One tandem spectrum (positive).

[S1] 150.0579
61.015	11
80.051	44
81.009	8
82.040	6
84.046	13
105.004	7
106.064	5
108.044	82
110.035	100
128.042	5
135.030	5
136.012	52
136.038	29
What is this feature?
The ion is C5H12NO2S+. This scan alone may not settle the call. Some main peaks are unassigned, so the spectrum may be mixed. RT = 0.3 min

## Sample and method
Source: Homo sapiens
MS platform: impact
Study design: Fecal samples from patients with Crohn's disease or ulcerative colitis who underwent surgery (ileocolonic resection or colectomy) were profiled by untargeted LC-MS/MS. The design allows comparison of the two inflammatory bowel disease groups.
Material: feces
Treatment: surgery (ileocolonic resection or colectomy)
Clinical group: ulcerative colitis
Data set: SEED Grants - IBD Fecal
